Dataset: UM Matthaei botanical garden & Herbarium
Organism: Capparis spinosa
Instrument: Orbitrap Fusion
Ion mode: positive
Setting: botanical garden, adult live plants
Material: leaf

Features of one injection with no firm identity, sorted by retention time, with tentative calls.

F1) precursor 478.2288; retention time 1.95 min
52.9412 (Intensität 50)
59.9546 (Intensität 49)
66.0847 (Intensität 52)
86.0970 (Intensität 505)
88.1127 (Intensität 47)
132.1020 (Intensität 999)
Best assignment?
Tentative composition C21H36NO11+. Another ion of the same compound would help confirm this. (p = 0.89)

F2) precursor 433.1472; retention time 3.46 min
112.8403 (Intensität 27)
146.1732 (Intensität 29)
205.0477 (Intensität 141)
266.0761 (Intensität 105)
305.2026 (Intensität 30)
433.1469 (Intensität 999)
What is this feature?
Tentative formulas, best first: C20H26NaO9+, score 0.17.

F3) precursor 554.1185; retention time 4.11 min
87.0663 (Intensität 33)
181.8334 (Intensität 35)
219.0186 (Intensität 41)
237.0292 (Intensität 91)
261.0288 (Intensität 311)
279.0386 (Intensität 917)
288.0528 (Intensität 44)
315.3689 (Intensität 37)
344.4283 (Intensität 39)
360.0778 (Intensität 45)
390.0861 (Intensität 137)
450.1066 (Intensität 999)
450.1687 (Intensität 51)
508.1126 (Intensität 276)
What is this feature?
Neutral losses: CH2O2 to 508.1126. Tentative formulas, best first: C29H20N3O9+, score 0.16.

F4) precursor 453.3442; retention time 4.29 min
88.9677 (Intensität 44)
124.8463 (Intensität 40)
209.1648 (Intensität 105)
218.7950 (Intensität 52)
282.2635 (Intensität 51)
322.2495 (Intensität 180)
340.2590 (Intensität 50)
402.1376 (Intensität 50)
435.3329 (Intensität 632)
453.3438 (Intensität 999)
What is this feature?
Ion C24H45N4O4+, likely [M+H]+ of C24H44N4O4; structure open. (p = 0.78).
Candidates for C24H44N4O4 [M+H]+, with the chance of each: 0.42 O=C1CCCCCNC(=O)CCCCCNC(=O)CCCCCNC(=O)CCCCCN1 | 0.12 CC(C)CC1NC(=O)C(CC(C)C)NC(=O)C(CC(C)C)NC(=O)C(CC(C)C)NC1=O | 0.03 O=C1CCCCC(=O)NCCCCCCNC(=O)CCCCC(=O)NCCCCCCN1 | 0.43 something else
Peak assignments: 209.1648: C12H21N2O+ | 322.2495: C18H32N3O2+ (loss of C6H13NO2) | 340.2590: C18H34N3O3+ (loss of C6H11NO) | 435.3329: C24H43N4O3+ (loss of H2O) | 453.3438: C24H45N4O4+ precursor

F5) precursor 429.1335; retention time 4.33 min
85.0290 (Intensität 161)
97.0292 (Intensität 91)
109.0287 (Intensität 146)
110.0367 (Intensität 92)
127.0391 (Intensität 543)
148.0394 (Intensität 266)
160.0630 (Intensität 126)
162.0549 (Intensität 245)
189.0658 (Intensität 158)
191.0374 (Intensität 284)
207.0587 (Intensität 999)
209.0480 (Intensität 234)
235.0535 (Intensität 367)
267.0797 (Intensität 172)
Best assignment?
Neutral losses: C6H10O5 to 267.0797. Fragments with one fitting formula: 127.0391 C6H7O3+, 109.0287 C6H5O2+, 97.0292 C5H5O2+, 85.0290 C4H5O2+. Tentative formulas, best first: C18H25N2O8S+, score 0.31.

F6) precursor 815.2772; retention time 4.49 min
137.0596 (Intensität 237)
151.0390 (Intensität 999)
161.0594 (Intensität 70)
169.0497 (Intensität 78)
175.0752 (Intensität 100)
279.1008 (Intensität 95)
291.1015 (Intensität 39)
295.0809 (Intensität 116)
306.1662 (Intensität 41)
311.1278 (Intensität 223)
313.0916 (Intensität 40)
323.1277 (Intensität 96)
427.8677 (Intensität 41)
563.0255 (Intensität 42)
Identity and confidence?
Tentative composition C40H47O18+. (p = 0.78).
Peak assignments: 137.0596: C8H9O2+ | 151.0390: C8H7O3+ | 161.0594: C10H9O2+ | 169.0497: C8H9O4+ | 175.0752: C11H11O2+ | 279.1008: C18H15O3+ | 295.0809: C14H15O7+ | 311.1278: C19H19O4+ | 323.1277: C20H19O4+

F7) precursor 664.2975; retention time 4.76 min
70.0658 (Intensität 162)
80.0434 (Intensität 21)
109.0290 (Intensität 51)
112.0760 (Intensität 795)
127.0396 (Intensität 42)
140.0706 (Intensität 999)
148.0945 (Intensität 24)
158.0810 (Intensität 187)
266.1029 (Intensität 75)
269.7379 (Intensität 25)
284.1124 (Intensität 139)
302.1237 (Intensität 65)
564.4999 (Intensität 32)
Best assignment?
Tentative composition C34H42N5O9+. Another ion of the same compound would help confirm this. (p = 0.56).
Peak assignments: 70.0658: C4H8N+ | 109.0290: C6H5O2+ | 112.0760: C6H10NO+ | 127.0396: C6H7O3+ | 140.0706: C7H10NO2+ | 158.0810: C7H12NO3+ | 284.1124: C13H18NO6+ | 302.1237: C13H20NO7+

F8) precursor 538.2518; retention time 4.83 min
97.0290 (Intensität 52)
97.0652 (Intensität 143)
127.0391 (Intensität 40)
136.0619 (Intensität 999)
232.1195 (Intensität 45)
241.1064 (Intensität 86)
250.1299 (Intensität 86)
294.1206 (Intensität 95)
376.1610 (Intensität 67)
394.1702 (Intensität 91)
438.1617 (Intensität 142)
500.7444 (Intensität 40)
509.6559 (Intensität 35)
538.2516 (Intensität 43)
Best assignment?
Fragments with one fitting formula: 136.0619 C5H6N5+, 97.0652 C6H9O+, 97.0290 C5H5O2+. Often a marker: 136.0619 (protonated adenine); isomers are possible.

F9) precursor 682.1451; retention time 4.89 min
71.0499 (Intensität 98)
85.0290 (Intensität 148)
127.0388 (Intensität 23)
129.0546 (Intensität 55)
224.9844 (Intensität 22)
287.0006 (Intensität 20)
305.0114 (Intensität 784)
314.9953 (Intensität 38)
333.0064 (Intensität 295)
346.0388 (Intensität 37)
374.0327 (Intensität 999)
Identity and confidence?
Fragments with one fitting formula: 129.0546 C6H9O3+, 85.0290 C4H5O2+, 71.0499 C4H7O+.

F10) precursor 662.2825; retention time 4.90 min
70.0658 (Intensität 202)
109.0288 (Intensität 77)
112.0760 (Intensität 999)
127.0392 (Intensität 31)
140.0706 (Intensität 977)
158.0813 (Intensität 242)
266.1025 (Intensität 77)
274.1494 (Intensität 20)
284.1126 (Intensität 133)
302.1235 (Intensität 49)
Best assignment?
Fragments with one fitting formula: 158.0813 C7H12NO3+, 140.0706 C7H10NO2+, 112.0760 C6H10NO+, 109.0288 C6H5O2+, 70.0658 C4H8N+. Often a marker: 70.0658 (proline immonium); isomers are possible. Tentative formulas, best first: C33H44NO13+, score 0.21.

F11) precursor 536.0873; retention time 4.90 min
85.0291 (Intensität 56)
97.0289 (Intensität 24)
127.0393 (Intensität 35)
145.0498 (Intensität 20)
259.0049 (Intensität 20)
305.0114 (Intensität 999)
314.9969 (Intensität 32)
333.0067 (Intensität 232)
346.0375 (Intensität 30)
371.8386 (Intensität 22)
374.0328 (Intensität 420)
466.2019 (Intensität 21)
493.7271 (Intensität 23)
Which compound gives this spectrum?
Neutral losses: C8H13NO5 to 333.0067. Fragments with one fitting formula: 85.0291 C4H5O2+.

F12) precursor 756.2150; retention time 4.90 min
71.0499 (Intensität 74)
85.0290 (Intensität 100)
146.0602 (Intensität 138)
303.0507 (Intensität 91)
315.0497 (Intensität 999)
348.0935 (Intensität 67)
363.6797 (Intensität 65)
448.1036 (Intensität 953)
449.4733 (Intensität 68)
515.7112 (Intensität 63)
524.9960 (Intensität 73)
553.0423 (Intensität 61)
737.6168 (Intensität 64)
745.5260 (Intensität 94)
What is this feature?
Tentative composition C36H38NO17+. Another ion of the same compound would help confirm this. (p = 0.58).
Peak assignments: 71.0499: C4H7O+ | 85.0290: C4H5O2+ | 146.0602: C9H8NO+ | 303.0507: C15H11O7+ | 315.0497: C16H11O7+ | 348.0935: C13H18NO10+ | 448.1036: C24H18NO8+

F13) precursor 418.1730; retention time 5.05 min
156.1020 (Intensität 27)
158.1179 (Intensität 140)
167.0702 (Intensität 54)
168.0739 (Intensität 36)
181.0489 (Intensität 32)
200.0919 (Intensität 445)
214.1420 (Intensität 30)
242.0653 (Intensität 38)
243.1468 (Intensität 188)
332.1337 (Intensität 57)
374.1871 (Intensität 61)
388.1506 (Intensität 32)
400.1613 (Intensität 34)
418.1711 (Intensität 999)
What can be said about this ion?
Fragments with one fitting formula: 158.1179 C8H16NO2+, 156.1020 C8H14NO2+.

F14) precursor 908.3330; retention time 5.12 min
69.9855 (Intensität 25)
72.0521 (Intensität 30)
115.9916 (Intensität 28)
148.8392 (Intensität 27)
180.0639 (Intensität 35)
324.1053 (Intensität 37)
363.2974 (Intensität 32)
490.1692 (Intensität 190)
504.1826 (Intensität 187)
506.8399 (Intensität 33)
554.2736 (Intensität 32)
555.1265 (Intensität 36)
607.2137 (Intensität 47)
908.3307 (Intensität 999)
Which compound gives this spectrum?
Tentative composition C39H56NO23+. The selected precursor is its M+2 isotope peak. (p = 0.63)

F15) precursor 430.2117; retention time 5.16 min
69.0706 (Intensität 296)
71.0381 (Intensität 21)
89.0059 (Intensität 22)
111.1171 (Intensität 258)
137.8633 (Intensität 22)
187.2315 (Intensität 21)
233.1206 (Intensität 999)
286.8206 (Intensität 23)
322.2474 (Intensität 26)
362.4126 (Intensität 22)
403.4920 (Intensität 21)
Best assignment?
Fragments with one fitting formula: 111.1171 C8H15+, 69.0706 C5H9+.

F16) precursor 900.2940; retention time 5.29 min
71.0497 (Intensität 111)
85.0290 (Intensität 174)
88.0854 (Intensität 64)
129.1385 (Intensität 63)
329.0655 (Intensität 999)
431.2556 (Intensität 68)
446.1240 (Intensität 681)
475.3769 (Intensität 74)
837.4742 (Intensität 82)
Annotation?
Fragments with one fitting formula: 129.1385 C7H17N2+, 85.0290 C4H5O2+, 71.0497 C4H7O+.

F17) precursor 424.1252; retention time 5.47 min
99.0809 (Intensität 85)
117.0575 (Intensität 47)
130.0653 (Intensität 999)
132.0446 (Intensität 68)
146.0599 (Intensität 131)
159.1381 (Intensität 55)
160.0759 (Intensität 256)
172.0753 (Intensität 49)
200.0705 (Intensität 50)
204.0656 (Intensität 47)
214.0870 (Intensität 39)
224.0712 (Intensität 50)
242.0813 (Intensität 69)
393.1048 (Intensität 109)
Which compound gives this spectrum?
Fragments with one fitting formula: 159.1381 C9H19O2+, 130.0653 C9H8N+, 99.0809 C6H11O+. Often a marker: 130.0653 (indole methylene); isomers are possible. Tentative formulas, best first: C19H22NO10+, score 0.45.

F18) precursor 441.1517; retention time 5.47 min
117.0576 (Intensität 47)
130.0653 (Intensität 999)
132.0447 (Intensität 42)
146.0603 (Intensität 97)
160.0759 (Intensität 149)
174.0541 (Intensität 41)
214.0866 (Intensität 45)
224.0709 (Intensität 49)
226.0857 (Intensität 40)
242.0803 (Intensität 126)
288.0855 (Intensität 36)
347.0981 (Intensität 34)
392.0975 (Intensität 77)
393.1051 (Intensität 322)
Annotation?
Tentative composition C19H25N2O10+. This scan alone may not settle the call. (p = 0.62).
Peak assignments: 130.0653: C9H8N+ | 132.0447: C8H6NO+ | 146.0603: C9H8NO+ | 160.0759: C10H10NO+ | 214.0866: C13H12NO2+ | 224.0709: C14H10NO2+ | 226.0857: C14H12NO2+ | 242.0803: C14H12NO3+ (loss of C5H13NO7) | 392.0975: C18H18NO9+ (loss of CH7NO) | 393.1051: C18H19NO9+•

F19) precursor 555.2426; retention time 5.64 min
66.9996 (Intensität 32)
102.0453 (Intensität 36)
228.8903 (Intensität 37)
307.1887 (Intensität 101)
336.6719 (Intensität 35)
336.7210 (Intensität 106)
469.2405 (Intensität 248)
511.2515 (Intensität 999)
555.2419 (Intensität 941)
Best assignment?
Tentative composition C27H39O12+. This scan alone may not settle the call.

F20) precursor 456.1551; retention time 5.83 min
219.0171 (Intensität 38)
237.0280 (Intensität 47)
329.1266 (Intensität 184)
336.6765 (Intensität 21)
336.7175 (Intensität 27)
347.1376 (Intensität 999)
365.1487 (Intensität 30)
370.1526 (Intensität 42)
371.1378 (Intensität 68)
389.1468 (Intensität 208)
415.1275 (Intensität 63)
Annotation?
Not annotated.

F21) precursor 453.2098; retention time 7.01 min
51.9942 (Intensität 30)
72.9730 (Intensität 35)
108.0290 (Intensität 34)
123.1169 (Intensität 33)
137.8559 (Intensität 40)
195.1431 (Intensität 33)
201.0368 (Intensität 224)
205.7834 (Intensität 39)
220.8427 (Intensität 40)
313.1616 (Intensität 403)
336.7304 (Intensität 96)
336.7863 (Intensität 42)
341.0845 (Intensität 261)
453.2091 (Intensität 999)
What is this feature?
Tentative composition C21H34NaO9+. (p = 0.71).
Peak assignments: 123.1169: C9H15+ | 201.0368: C6H10NaO6+ | 313.1616: C14H26NaO6+ (loss of C7H8O3) | 341.0845: C13H18NaO9+ (loss of C8H16) | 453.2091: C21H34NaO9+ precursor

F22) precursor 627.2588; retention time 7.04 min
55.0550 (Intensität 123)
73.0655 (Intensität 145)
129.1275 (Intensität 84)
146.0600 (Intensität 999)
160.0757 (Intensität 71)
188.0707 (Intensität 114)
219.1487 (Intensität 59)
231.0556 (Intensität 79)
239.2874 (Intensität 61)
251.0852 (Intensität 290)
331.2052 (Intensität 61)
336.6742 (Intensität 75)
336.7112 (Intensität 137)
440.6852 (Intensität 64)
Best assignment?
Fragments with one fitting formula: 129.1275 C8H17O+, 73.0655 C4H9O+, 55.0550 C4H7+.

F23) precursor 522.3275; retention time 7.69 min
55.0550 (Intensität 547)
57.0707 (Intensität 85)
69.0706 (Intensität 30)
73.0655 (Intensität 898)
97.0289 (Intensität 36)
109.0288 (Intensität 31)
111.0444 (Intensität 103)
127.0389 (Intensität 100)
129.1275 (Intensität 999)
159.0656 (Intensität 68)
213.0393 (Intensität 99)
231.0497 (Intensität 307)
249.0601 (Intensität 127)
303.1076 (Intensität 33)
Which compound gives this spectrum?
Fragments with one fitting formula: 159.0656 C7H11O4+, 129.1275 C8H17O+, 127.0389 C6H7O3+, 111.0444 C6H7O2+, 73.0655 C4H9O+.
